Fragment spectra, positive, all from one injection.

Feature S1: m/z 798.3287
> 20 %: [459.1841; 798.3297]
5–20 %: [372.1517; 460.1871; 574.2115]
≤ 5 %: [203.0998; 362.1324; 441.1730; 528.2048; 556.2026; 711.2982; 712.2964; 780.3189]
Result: Ion formula probably C35H49N7NaO13+. Another ion of the same compound would help confirm this. RT 7.1 min.

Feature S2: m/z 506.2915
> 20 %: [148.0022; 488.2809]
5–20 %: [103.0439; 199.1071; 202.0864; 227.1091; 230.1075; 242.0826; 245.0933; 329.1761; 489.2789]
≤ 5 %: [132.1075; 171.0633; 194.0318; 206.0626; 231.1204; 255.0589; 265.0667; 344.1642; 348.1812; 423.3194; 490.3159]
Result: C26H45NNaO5S+; most likely C26H45NO5S as [M+Na]+. No structure assigned. RT 8.0 min.
Possible structures for C26H45NO5S [M+Na]+ (probability): CC(CCC(=O)NCCS(=O)(=O)O)C1CCC2C3C(O)CC4CCCCC4(C)C3CCC12C, p=0.08 | CC(CCC(=O)NCCS(=O)(=O)O)C1CCC2C3CCC4CC(O)CCC4(C)C3CC(C)C12, p=0.04 | something else, p=0.88

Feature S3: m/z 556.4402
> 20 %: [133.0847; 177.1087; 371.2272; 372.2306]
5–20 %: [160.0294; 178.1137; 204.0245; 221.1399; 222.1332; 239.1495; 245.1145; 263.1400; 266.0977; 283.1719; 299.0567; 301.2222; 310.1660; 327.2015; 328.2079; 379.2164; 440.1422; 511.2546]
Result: [M+NH4]+ of C28H58O9; a weak lead is Octaethylene glycol monododecyl ether, CCCCCCCCCCCCOCCOCCOCCOCCOCCOCCOCCOCCO or something close to it. RT 9.1 min.
Possible structures for C28H58O9 [M+NH4]+ (probability): Octaethylene glycol monododecyl ether, CCCCCCCCCCCCOCCOCCOCCOCCOCCOCCOCCOCCO, p=0.63 | something else, p=0.37

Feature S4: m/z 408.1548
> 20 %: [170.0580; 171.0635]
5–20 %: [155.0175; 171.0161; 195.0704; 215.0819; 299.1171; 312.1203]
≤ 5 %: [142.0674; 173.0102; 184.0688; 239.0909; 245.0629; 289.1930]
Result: Ion formula probably C22H22N3O5+. This scan alone may not settle the call. RT 8.4 min.

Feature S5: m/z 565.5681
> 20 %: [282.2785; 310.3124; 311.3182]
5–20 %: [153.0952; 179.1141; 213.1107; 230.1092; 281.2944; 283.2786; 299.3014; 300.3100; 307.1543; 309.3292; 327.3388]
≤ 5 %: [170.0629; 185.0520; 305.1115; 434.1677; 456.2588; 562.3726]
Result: Likely N-[2-(hexadecanoylamino)ethyl]octadecanamide, CCCCCCCCCCCCCCCCCC(=O)NCCNC(=O)CCCCCCCCCCCCCCC or a close isomer (C36H72N2O2, [M+H]+). This scan alone may not settle the call. RT 8.8 min.
Possible structures for C36H72N2O2 [M+H]+ (probability): N-[2-(hexadecanoylamino)ethyl]octadecanamide, CCCCCCCCCCCCCCCCCC(=O)NCCNC(=O)CCCCCCCCCCCCCCC, p=0.74 | something else, p=0.26

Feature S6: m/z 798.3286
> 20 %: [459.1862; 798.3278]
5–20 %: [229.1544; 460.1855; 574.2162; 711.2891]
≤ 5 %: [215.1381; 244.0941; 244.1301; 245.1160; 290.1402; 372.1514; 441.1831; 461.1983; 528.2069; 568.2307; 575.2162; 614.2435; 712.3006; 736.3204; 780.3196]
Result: C35H49N7NaO13+; most likely C35H49N7O13 as [M+Na]+. No structure assigned. Another ion of the same compound would help confirm this. RT 7.0 min.

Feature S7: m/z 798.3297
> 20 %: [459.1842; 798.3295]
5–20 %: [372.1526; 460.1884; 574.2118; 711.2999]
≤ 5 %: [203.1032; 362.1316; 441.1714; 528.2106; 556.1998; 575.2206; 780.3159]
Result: C35H49N7NaO13+; most likely C35H49N7O13 as [M+Na]+. No structure assigned. Another ion of the same compound would help confirm this. RT 7.1 min.

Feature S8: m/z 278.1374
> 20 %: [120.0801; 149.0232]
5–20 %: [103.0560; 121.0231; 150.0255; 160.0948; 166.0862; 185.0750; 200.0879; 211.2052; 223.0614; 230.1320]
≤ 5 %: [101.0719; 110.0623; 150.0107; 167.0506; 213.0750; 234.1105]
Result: C15H20NO4+; most likely C15H19NO4 as [M+H]+. No structure assigned. This scan alone may not settle the call. RT 8.7 min.

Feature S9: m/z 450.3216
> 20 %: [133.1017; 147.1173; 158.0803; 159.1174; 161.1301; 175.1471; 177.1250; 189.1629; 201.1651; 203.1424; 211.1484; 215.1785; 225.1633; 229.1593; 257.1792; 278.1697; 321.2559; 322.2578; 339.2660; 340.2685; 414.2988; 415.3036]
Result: Tentatively Glycoursodeoxycholic acid, CC(CCC(=O)NCC(=O)O)C1CCC2C3C(O)CC4CC(O)CCC4(C)C3CCC12C (C26H43NO5, [M+H]+). RT 7.4 min.
Possible structures for C26H43NO5 [M+H]+ (probability): Glycoursodeoxycholic acid, CC(CCC(=O)NCC(=O)O)C1CCC2C3C(O)CC4CC(O)CCC4(C)C3CCC12C, p=0.65 | glycodeoxycholic acid, CC(CCC(=O)NCC(=O)O)C1CCC2C3CCC4CC(O)CCC4(C)C3CC(O)C12C, p=0.03 | something else, p=0.32

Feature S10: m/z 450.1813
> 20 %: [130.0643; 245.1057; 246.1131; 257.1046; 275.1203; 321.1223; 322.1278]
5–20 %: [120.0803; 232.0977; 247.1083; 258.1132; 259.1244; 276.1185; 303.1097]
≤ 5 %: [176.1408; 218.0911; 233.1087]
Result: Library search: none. No confident formula. By mass alone: 130.0643 C9H8N+, 120.0803 C8H10N+. Often a marker: 130.0643 (indole methylene); isomers are possible. RT 8.3 min.

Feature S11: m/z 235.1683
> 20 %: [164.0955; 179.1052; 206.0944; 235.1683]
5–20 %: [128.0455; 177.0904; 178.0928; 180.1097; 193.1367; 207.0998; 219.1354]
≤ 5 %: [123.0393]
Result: Ion formula probably C15H23O2+. RT 8.5 min.

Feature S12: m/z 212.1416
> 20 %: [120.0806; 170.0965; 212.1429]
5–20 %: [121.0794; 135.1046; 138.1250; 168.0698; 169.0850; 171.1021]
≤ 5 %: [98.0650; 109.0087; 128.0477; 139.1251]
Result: C15H18N+; most likely C15H17N as [M+H]+. No structure assigned. This scan alone may not settle the call. RT 8.8 min.
Possible structures for C15H17N [M+H]+ (probability): N-phenyl-4-propan-2-ylaniline, CC(C)c1ccc(Nc2ccccc2)cc1, p=0.49 | something else, p=0.51

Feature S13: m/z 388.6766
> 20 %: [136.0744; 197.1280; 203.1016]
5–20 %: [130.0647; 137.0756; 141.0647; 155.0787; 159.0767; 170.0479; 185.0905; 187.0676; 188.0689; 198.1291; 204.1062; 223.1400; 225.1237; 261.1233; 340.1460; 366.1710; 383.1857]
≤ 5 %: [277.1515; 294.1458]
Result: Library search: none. No confident formula. By mass alone: 141.0647 C6H9N2O2+, 130.0647 C9H8N+. RT 7.0 min.

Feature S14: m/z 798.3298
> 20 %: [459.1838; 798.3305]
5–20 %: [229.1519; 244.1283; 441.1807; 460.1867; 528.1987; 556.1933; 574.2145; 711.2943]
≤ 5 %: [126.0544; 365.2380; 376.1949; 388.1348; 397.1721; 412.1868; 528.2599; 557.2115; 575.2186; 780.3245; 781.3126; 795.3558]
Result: Ion formula probably C35H49N7NaO13+. Another ion of the same compound would help confirm this. RT 7.7 min.

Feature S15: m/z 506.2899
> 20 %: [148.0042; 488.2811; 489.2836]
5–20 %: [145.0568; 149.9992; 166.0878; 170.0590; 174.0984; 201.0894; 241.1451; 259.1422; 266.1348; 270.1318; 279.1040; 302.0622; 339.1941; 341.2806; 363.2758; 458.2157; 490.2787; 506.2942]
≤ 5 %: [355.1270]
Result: Likely Taurolithocholic acid, CC(CCC(=O)NCCS(=O)(=O)O)C1CCC2C3CCC4CC(O)CCC4(C)C3CCC12C or a close isomer (C26H45NO5S, [M+Na]+). RT 7.9 min.
Possible structures for C26H45NO5S [M+Na]+ (probability): Taurolithocholic acid, CC(CCC(=O)NCCS(=O)(=O)O)C1CCC2C3CCC4CC(O)CCC4(C)C3CCC12C, p=0.06 | CC(CCC(=O)NCCS(=O)(=O)O)C1CCC2C3C(O)CC4CCCCC4(C)C3CCC12C, p=0.04 | something else, p=0.90

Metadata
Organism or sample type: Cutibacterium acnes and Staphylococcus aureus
Acquired on: maXis
Study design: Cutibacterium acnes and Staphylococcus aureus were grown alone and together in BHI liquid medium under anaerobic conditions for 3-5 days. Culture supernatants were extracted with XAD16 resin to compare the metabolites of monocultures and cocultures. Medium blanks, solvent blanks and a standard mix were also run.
Preparation in this study: Supernatant adsorbed on XAD16 resin (4 h shaking), eluted with methanol, freeze-dried, resuspended; UPLC C18 (Kinetex 50x2.1 mm), maXis Q-TOF, ESI positive.
Medium: BHI liquid medium
Method: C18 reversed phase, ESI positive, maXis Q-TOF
Strain: KPA171202 and JE2
Setting: anaerobic culture
Material: culture supernatant XAD16 extract
Treatment: coculture
Data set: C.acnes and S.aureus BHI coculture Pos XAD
